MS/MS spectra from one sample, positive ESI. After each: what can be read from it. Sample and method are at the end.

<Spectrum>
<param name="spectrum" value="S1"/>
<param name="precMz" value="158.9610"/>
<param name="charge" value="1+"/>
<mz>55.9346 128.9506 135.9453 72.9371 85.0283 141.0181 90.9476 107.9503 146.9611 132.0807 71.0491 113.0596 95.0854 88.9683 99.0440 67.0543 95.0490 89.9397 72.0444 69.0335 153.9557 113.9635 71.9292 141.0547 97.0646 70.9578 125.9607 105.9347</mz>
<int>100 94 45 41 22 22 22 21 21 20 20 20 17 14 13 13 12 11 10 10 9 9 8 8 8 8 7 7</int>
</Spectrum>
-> Reads as inorganic or metal-containing ion. It comes off at 1.9 min.

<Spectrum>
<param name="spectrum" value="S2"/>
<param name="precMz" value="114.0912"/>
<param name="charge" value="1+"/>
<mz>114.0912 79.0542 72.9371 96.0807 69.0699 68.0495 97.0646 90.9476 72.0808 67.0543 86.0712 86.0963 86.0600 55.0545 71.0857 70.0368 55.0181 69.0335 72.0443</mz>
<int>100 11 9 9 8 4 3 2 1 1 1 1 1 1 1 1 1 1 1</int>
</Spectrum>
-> Tentatively Caprolactam, OC1=NCCCCC1 (C6H11NO, [M+H]+). It comes off at 1.9 min.
Annotated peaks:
55.0181 C3H3O+ loss of C3H9N
55.0545 C4H7+ loss of C2H5NO
67.0543 C5H7+ loss of CH5NO
68.0495 C4H6N+ loss of C2H6O
69.0335 C4H5O+ loss of C2H7N
69.0699 C5H9+ loss of CH3NO
71.0857 C5H11+ loss of HNCO
72.0443 C3H6NO+ loss of C3H6
72.0808 C4H10N+ loss of C2H2O
79.0542 C6H7+ loss of H2O + NH3
86.0600 C4H8NO+ loss of C2H4
86.0963 C5H12N+ loss of CO
96.0807 C6H10N+ loss of H2O
97.0646 C6H9O+ loss of NH3
114.0912 precursor
Candidates, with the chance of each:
Caprolactam, OC1=NCCCCC1 as [M+H]+ 0.53
Aminocaproic acid, NCCCCCC(=O)O as [M+H-H2O]+ 0.04
none of these 0.43

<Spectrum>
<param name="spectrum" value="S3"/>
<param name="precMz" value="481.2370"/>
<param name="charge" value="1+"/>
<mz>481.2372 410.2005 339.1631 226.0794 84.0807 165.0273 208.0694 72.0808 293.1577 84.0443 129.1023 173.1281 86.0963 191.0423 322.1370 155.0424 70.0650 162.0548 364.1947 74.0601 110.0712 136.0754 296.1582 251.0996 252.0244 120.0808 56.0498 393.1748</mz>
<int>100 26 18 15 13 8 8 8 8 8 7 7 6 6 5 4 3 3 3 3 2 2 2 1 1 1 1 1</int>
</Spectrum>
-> Likely formula C19H34N6O7 ([M+Na]+, ion C19H34N6NaO7+). It comes off at 1.9 min.
Annotated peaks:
56.0498 C3H6N+
70.0650 C4H8N+
72.0808 C4H10N+
74.0601 C3H8NO+
84.0443 C4H6NO+
84.0807 C5H10N+
86.0963 C5H12N+
110.0712 C5H8N3+
120.0808 C8H10N+
129.1023 C6H13N2O+
136.0754 C8H10NO+
155.0424 C4H8N2NaO3+
162.0548 C9H8NO2+
165.0273 C5H6N2NaO3+
173.1281 C8H17N2O2+
191.0423 C7H8N2NaO3+
208.0694 C7H11N3NaO3+
226.0794 C7H13N3NaO4+
251.0996 C10H16N2NaO4+
252.0244 C9H6N3O6+
293.1577 C12H22N4NaO3+
296.1582 C12H23N3NaO4+
322.1370 C13H21N3NaO5+
339.1631 C13H24N4NaO5+
364.1947 C15H27N5NaO4+
393.1748 C16H26N4NaO6+ loss of C3H8N2O
410.2005 C16H29N5NaO6+ loss of C3H5NO
481.2372 precursor

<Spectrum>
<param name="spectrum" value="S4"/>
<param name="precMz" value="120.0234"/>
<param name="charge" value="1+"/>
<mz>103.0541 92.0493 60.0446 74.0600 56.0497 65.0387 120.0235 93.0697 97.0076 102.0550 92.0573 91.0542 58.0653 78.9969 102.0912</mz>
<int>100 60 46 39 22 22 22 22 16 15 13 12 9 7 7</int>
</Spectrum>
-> Small ions: 60.0446 C2H6NO+. It comes off at 1.9 min.

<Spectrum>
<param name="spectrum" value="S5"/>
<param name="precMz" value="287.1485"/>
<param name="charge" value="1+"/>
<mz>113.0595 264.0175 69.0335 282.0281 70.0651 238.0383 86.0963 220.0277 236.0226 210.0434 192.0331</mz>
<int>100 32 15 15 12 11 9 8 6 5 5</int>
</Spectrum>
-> Small ions: 113.0595 C6H9O2+, 86.0963 C5H12N+, 70.0651 C4H8N+, 69.0335 C4H5O+. It comes off at 1.9 min.

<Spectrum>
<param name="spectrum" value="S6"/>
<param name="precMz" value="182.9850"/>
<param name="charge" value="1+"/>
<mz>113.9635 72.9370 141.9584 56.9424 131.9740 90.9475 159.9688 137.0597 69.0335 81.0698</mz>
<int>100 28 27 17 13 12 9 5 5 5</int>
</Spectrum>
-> Reads as inorganic or metal-containing ion. It comes off at 1.9 min.

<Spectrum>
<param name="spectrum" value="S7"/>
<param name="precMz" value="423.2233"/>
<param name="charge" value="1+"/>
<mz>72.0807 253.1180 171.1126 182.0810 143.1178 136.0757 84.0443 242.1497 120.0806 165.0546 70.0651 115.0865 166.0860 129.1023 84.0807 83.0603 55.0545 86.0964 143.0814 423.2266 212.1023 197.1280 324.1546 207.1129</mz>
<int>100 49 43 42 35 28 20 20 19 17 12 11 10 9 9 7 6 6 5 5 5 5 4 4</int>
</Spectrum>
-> [M+H]+ of C20H30N4O6; probably CC(NC(=O)C(C)NC(=O)C(N)C(C)C)C(=O)NC(Cc1ccc(O)cc1)C(=O)O or a near isomer. Likely class: Polypeptides. It comes off at 1.9 min.
Annotated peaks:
55.0545 C4H7+
70.0651 C4H8N+
72.0807 C4H10N+
83.0603 C4H7N2+
84.0443 C4H6NO+
84.0807 C5H10N+
86.0964 C5H12N+
115.0865 C5H11N2O+
120.0806 C8H10N+
129.1023 C6H13N2O+
136.0757 C8H10NO+
143.0814 C6H11N2O2+
143.1178 C7H15N2O+
165.0546 C9H9O3+
166.0860 C9H12NO2+
171.1126 C8H15N2O2+
182.0810 C9H12NO3+
197.1280 C10H17N2O2+
207.1129 C11H15N2O2+
212.1023 C9H14N3O3+
242.1497 C11H20N3O3+
253.1180 C12H17N2O4+
324.1546 C15H22N3O5+ loss of C5H9NO
423.2266 precursor
Candidates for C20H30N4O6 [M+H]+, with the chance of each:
CC(NC(=O)C(C)NC(=O)C(N)C(C)C)C(=O)NC(Cc1ccc(O)cc1)C(=O)O 0.77
none of these 0.23

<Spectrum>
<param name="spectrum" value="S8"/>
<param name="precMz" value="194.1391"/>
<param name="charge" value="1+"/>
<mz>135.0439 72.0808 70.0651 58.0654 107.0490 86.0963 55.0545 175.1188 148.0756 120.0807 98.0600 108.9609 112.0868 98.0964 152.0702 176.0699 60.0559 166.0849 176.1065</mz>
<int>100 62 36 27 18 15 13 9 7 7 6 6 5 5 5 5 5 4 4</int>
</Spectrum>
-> Ion formula probably C8H20NO4+. The call may need more than this one scan. It comes off at 2.0 min.
Annotated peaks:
55.0545 C4H7+
58.0654 C3H8N+
70.0651 C4H8N+
72.0808 C4H10N+
86.0963 C5H12N+
98.0600 C5H8NO+ loss of C3H12O3
98.0964 C6H12N+ loss of C2H8O4
Candidates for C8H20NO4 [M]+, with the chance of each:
tetrakis(2-hydroxyethyl)azanium, OCC[N+](CCO)(CCO)CCO 0.32
none of these 0.68

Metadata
Organism: Mus musculus
Acquired on: Q Exactive
Study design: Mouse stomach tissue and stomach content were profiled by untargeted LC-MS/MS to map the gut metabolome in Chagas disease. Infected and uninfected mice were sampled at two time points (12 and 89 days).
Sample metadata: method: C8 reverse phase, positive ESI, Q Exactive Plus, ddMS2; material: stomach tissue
Project: Mice GIMap Stomach Positive
